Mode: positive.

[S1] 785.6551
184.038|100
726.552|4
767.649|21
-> A weak lead: SM 40:2;O2, C45H90N2O6P, [M]+. A better scan would help confirm this. Eluted at 22.3 min.
Peaks:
  767.649 C45H88N2O5P+

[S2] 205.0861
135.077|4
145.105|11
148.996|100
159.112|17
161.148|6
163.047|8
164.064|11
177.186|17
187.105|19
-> Best ion formula, uncertain: C12H13O3+. A better scan would help confirm this. Much of the strong signal is not assigned to this ion. Eluted at 22.3 min.

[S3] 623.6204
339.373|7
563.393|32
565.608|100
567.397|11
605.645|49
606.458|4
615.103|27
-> Reads as inorganic or metal-containing ion. A better scan would help confirm this. Eluted at 22.8 min.

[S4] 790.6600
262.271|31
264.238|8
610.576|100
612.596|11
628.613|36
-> Best ion formula, uncertain: C48H88NO7+. A better scan would help confirm this. Eluted at 22.4 min.
Peaks:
  612.596 C38H78NO4+
  610.576 C38H76NO4+

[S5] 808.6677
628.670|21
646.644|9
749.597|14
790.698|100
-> Best ion formula, uncertain: C48H90NO8+. Much of the strong signal is not assigned to this ion. Eluted at 22.4 min.

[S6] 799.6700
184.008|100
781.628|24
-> Ion C46H92N2O6P+, likely [M+H]+ of C46H91N2O6P; structure open. A better scan would help confirm this. Eluted at 22.8 min.

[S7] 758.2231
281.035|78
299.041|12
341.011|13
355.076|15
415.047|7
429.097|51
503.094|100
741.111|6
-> Reads as siloxane background ion. A better scan would help confirm this. Eluted at 22.6 min.

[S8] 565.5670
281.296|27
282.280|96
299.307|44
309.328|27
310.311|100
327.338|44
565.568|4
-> Likely N-[2-(hexadecanoylamino)ethyl]octadecanamide, CCCCCCCCCCCCCCCCCC(=O)NCCNC(=O)CCCCCCCCCCCCCCC or a close isomer (C36H72N2O2, [M+H]+). Likely class: Fatty Acyls. Eluted at 22.7 min.
Peaks:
  565.568 C36H73N2O2+ (precursor)
  327.338 C20H43N2O+
  310.311 C20H40NO+
  309.328 C20H41N2+
  299.307 C18H39N2O+
  282.280 C18H36NO+
  281.296 C18H37N2+
Structure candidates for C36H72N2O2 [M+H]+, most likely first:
  N-[2-(hexadecanoylamino)ethyl]octadecanamide, CCCCCCCCCCCCCCCCCC(=O)NCCNC(=O)CCCCCCCCCCCCCCC (0.73)
  other (0.27)

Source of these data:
Source: Homo sapiens
MS platform: LTQ Velos ETD
Clinical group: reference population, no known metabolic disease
Method: LC-MS/MS lipidomics, positive mode
Material: cerebrospinal fluid
Data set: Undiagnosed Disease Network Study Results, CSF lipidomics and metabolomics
